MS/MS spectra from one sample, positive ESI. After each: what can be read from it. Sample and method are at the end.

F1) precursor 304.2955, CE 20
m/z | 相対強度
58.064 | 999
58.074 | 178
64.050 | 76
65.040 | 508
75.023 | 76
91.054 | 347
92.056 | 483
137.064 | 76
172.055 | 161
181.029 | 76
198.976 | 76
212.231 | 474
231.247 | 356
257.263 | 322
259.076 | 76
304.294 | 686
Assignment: Low-mass fragments fit 65.040 C5H5+, 58.064 C3H8N+. RT 20.2 min.

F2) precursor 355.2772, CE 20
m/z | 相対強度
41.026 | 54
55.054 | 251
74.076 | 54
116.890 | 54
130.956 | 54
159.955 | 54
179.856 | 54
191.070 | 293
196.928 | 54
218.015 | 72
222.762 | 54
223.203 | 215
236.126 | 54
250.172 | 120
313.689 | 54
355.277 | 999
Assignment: Low-mass fragments fit 55.054 C4H7+. Formula candidates: C20H39N2OS+, score 0.15. RT 20.3 min.

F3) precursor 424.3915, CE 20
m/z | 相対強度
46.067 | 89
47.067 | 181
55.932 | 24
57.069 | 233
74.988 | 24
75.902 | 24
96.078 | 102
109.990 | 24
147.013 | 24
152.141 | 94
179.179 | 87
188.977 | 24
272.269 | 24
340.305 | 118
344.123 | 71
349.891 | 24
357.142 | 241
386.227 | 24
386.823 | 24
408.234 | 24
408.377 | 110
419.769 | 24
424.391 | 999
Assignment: Low-mass fragments fit 57.069 C4H9+, 46.067 C2H8N+. RT 20.3 min.

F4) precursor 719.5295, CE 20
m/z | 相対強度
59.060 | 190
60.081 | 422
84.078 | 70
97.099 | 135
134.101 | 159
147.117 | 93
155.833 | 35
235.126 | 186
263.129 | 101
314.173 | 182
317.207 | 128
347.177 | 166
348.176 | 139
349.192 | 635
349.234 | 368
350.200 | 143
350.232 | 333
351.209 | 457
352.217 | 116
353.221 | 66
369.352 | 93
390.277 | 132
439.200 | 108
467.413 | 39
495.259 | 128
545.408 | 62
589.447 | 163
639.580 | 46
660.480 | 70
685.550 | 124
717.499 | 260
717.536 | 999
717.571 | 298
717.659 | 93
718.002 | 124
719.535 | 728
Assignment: Low-mass fragments fit 97.099 C7H13+, 60.081 C3H10N+, 59.060 C2H7N2+. RT 20.3 min.

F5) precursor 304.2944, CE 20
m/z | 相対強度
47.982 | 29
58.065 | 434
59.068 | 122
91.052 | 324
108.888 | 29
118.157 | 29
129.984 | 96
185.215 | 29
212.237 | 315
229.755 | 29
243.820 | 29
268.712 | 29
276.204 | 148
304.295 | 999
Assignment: Benzododecinium, CCCCCCCCCCCC[N+](C)(C)Cc1ccccc1 or a close isomer (C21H38N, [M]+). A better scan would help confirm this. Estimated probability 0.92. RT 20.3 min.
Ranked candidates for C21H38N [M]+: Benzododecinium, CCCCCCCCCCCC[N+](C)(C)Cc1ccccc1: 92%; not listed: 8%
Peak assignments: m/z 58.065 C3H8N+; m/z 91.052 C7H7+; m/z 212.237 C14H30N+ (loss of C7H8); m/z 304.295 C21H38N+ precursor

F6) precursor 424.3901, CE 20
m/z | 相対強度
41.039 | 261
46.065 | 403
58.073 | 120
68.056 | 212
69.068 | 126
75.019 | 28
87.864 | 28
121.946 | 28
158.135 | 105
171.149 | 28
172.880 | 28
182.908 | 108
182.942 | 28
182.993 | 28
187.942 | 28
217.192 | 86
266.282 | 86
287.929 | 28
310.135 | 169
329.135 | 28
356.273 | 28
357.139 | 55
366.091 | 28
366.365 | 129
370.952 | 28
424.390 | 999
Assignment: Low-mass fragments fit 69.068 C5H9+, 46.065 C2H8N+, 41.039 C3H5+. RT 20.3 min.

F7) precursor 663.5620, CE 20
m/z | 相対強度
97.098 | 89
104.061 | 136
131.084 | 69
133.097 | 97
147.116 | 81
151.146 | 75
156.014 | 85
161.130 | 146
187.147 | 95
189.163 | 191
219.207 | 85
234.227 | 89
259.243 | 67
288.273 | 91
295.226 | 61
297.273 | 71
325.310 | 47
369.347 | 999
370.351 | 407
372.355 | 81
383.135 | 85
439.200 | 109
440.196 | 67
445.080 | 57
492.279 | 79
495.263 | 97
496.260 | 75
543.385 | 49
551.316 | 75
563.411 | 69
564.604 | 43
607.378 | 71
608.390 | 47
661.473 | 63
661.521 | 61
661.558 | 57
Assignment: A weak lead: CE 18:3;O, C45H74O3, [M+H]+. Another ion of the same compound would help confirm this. Estimated probability 0.60. RT 20.3 min.
Peak assignments: m/z 131.084 C10H11+; m/z 147.116 C11H15+; m/z 151.146 C11H19+; m/z 161.130 C12H17+; m/z 187.147 C14H19+; m/z 189.163 C14H21+; m/z 259.243 C19H31+; m/z 295.226 C18H31O3+; m/z 325.310 C21H41O2+; m/z 369.347 C27H45+

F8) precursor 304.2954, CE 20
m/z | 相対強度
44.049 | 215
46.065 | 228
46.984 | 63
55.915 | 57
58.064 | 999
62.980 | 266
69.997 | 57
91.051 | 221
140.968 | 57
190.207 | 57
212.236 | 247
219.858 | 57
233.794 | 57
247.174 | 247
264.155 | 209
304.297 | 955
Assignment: [M]+ of C21H38N; a weak lead is Benzododecinium, CCCCCCCCCCCC[N+](C)(C)Cc1ccccc1 or something close to it. Estimated probability 0.61. RT 20.3 min.
Ranked candidates for C21H38N [M]+: Benzododecinium, CCCCCCCCCCCC[N+](C)(C)Cc1ccccc1: 61%; not listed: 39%
Peak assignments: m/z 44.049 C2H6N+; m/z 46.065 C2H8N+; m/z 58.064 C3H8N+; m/z 212.236 C14H30N+ (loss of C7H8); m/z 304.297 C21H38N+ precursor

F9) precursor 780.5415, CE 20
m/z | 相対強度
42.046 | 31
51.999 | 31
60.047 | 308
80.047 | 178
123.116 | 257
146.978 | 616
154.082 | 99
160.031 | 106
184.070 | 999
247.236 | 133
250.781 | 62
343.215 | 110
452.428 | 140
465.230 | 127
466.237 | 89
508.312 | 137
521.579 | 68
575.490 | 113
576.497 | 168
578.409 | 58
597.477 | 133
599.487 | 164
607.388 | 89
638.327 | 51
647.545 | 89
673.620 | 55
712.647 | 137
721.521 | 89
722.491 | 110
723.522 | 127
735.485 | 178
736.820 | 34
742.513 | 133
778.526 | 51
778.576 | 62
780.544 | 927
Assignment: Ion formula C42H80NNaO8P+; adduct and structure open. A better scan would help confirm this. Estimated probability 0.93. RT 20.3 min.
Peak assignments: m/z 123.116 C9H15+; m/z 154.082 C6H13NNaO2+; m/z 508.312 C26H48NNaO5P+; m/z 721.521 C42H74O7P+ (loss of H6NNaO); m/z 735.485 C40H73NaO8P+ (loss of C2H7N); m/z 780.544 C42H80NNaO8P+ precursor

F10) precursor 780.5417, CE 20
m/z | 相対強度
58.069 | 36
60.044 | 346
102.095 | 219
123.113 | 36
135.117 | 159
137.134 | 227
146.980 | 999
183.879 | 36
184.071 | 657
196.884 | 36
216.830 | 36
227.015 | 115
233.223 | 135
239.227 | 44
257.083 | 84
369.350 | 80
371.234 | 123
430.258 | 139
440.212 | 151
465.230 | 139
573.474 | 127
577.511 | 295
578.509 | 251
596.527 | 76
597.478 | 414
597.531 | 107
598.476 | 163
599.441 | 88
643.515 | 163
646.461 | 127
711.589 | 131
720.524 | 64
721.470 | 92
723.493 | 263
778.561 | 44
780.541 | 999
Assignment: Best ion formula, uncertain: C42H80NNaO8P+. Estimated probability 0.55. RT 20.3 min.
Peak assignments: m/z 60.044 C2H6NO+; m/z 135.117 C10H15+; m/z 137.134 C10H17+; m/z 146.980 C2H5NaO4P+; m/z 440.212 C20H36NNaO6P+; m/z 720.524 C40H76NNaO6P+ (loss of C2H4O2); m/z 721.470 C39H71NaO8P+ (loss of C3H9N); m/z 723.493 C39H73NaO8P+ (loss of C3H7N); m/z 780.541 C42H80NNaO8P+ precursor

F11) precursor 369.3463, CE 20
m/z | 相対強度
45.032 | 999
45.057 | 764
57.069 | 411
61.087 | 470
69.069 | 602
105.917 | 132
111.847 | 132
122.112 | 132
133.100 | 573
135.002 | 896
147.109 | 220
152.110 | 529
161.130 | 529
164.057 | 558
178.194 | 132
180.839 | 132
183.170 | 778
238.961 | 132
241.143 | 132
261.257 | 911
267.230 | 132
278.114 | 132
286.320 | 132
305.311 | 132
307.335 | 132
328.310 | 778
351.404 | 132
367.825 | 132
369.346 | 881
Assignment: Ion formula C27H45+; adduct and structure open. A better scan would help confirm this. RT 20.3 min.

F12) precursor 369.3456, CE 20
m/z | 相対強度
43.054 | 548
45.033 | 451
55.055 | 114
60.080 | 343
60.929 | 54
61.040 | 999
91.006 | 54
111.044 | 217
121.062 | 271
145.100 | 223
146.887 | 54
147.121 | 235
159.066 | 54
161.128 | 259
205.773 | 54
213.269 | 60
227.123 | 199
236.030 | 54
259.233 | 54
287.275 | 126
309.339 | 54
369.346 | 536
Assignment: Ion formula C27H45+; adduct and structure open. A better scan would help confirm this. The spectrum may be mixed. RT 20.3 min.

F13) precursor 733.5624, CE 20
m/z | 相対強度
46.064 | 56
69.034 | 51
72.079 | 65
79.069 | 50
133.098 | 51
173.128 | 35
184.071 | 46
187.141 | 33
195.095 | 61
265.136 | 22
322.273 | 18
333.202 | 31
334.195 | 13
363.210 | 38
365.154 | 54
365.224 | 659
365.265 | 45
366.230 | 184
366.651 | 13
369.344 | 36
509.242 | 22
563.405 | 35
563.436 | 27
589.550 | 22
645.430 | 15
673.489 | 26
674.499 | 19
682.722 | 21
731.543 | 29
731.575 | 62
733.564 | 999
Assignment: Low-mass fragments fit 72.079 C4H10N+, 46.064 C2H8N+. RT 20.3 min.

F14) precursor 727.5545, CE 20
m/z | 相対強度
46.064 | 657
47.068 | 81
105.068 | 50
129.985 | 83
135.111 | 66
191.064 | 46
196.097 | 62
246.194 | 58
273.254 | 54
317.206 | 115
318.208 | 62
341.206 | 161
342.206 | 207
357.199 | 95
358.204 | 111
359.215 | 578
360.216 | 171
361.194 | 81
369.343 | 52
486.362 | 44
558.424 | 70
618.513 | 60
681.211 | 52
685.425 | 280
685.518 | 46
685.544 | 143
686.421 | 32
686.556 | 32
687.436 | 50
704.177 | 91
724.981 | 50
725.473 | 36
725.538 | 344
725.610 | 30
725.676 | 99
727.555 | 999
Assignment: Mass differences fit C2H2O to 685.544. Low-mass fragments fit 46.064 C2H8N+. RT 20.3 min.

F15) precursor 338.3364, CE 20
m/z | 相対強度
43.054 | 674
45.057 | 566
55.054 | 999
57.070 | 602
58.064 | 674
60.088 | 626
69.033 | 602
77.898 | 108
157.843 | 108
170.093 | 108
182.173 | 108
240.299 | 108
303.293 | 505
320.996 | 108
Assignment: Best ion formula, uncertain: C22H44NO+. Estimated probability 0.55. RT 20.3 min.
Peak assignments: m/z 43.054 C3H7+; m/z 55.054 C4H7+; m/z 57.070 C4H9+; m/z 58.064 C3H8N+; m/z 69.033 C4H5O+

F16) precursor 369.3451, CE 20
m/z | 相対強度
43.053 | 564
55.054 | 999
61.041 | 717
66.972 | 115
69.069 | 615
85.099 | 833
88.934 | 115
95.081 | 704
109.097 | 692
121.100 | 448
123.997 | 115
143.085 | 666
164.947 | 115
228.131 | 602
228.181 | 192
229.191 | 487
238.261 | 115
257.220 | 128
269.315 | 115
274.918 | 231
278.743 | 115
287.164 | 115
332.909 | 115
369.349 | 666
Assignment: Ion formula C27H45+; adduct and structure open. A better scan would help confirm this. RT 20.3 min.

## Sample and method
Species: Homo sapiens
MS platform: Bruker TIMS tof MS
Preparation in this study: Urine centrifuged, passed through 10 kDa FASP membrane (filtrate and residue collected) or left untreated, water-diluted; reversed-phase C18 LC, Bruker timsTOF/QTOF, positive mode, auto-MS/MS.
Material: urine
Extract: untreated raw urine
Run details: sample source: Urine; factor: Metabolite peak Area
Study: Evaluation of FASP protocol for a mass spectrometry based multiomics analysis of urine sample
